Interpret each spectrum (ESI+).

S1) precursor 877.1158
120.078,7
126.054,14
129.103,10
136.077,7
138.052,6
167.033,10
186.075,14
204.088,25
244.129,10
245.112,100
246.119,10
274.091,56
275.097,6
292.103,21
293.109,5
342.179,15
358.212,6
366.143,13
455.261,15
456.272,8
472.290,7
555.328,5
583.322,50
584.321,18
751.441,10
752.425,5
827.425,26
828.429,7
Small ions: 136.077 C8H10NO+, 129.103 C6H13N2O+. Eluted at 281 s.

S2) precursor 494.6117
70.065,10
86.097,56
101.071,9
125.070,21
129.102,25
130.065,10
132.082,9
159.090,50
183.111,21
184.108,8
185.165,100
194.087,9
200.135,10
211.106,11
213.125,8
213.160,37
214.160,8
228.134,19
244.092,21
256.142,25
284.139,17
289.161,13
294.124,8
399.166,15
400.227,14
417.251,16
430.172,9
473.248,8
Small ions: 132.082 C9H10N+, 130.065 C9H8N+, 101.071 C4H9N2O+, 86.097 C5H12N+, 70.065 C4H8N+. Eluted at 233 s.

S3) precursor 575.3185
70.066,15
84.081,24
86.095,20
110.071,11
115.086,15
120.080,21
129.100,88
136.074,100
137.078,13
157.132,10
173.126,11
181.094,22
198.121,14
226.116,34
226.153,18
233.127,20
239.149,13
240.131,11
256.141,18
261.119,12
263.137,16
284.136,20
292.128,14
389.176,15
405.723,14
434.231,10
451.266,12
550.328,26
Small ions: 115.086 C5H11N2O+, 86.095 C5H12N+, 84.081 C5H10N+, 70.066 C4H8N+. Eluted at 262 s.

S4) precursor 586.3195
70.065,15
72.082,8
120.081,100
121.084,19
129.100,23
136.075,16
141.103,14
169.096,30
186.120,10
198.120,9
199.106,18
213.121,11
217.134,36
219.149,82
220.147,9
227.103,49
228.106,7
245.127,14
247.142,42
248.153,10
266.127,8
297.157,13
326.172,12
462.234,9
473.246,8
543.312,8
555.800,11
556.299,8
Small ions: 141.103 C7H13N2O+, 120.081 C8H10N+, 72.082 C4H10N+, 70.065 C4H8N+. Eluted at 260 s.

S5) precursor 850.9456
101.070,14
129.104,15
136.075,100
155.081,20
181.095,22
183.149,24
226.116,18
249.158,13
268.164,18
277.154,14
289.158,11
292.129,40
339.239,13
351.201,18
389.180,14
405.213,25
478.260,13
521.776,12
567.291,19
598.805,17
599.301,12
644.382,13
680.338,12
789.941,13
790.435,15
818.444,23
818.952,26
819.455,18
Small ions: 101.070 C4H9N2O+. Eluted at 284 s.

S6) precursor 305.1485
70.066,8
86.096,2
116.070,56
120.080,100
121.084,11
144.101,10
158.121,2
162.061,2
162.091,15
Likely formula C16H20N2O4 ([M+H]+, ion C16H21N2O4+). (p = 0.73). Eluted at 237 s.
Peak formulas, by exact mass: 162.091 C10H12NO+; 144.101 C7H14NO2+; 120.080 C8H10N+; 116.070 C5H10NO2+; 70.066 C4H8N+

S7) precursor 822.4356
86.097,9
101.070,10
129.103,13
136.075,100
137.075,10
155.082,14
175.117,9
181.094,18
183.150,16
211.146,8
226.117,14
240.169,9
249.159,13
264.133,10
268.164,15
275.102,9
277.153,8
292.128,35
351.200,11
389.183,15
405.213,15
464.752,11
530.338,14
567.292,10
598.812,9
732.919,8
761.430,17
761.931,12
Small ions: 101.070 C4H9N2O+, 86.097 C5H12N+. Eluted at 285 s.

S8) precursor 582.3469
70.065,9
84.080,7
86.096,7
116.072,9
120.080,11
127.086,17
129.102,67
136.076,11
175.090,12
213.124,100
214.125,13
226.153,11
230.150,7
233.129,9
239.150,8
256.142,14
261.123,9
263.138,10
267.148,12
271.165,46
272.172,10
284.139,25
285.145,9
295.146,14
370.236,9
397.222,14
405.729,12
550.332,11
Small ions: 86.096 C5H12N+, 84.080 C5H10N+, 70.065 C4H8N+. Eluted at 247 s.

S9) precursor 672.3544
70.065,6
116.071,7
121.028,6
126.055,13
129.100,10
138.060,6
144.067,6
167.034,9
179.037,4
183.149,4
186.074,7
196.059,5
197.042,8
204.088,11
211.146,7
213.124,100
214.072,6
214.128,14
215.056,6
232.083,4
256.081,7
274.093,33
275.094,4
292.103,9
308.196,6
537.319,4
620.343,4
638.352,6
Small ions: 116.071 C5H10NO2+, 70.065 C4H8N+. Eluted at 240 s.

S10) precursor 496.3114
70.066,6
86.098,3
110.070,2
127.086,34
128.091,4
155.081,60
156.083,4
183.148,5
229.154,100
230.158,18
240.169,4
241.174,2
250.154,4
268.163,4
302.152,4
Likely formula C24H41N5O6 ([M+H]+, ion C24H42N5O6+). Class: Polypeptides. (p = 0.75). Eluted at 237 s.
Peak formulas, by exact mass: 250.154 C13H20N3O2+; 240.169 C12H22N3O2+; 229.154 C11H21N2O3+; 183.148 C10H19N2O+; 155.081 C7H11N2O2+; 127.086 C6H11N2O+; 70.066 C4H8N+

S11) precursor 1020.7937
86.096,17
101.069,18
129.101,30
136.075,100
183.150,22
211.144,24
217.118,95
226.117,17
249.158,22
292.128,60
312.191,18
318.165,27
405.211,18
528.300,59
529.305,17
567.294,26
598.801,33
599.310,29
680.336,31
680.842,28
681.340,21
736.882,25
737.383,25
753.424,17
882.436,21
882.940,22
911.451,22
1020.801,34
Small ions: 101.069 C4H9N2O+, 86.096 C5H12N+. Eluted at 287 s.

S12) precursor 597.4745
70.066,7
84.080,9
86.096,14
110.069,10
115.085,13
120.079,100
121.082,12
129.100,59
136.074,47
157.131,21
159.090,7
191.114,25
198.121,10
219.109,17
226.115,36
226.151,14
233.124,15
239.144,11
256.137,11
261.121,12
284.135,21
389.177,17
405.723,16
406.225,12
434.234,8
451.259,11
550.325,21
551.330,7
Small ions: 86.096 C5H12N+, 84.080 C5H10N+, 70.066 C4H8N+. Eluted at 266 s.

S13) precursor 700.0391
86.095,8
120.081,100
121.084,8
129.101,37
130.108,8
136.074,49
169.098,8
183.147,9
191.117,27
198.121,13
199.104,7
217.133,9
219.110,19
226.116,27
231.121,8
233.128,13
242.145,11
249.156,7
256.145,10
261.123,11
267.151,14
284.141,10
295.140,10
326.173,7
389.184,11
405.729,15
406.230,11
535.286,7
Small ions: 120.081 C8H10N+, 86.095 C5H12N+. Eluted at 283 s.

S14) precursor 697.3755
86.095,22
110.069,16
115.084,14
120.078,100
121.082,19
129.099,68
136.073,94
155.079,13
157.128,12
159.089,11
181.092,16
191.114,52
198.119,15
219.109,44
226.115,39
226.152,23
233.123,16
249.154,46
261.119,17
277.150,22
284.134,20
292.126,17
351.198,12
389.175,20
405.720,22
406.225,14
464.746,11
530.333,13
Small ions: 86.095 C5H12N+. Eluted at 264 s.

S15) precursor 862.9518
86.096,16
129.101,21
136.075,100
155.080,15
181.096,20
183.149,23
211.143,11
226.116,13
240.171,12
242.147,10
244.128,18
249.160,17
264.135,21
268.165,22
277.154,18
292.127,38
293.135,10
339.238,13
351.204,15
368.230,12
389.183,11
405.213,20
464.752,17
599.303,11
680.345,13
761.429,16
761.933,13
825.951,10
Small ions: 86.096 C5H12N+. Eluted at 282 s.

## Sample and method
Source given for the study: food metagenome
MS platform: maXis
Sample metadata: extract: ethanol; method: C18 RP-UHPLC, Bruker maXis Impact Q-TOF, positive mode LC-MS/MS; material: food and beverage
Data set: Global Foodomics dataset 3500
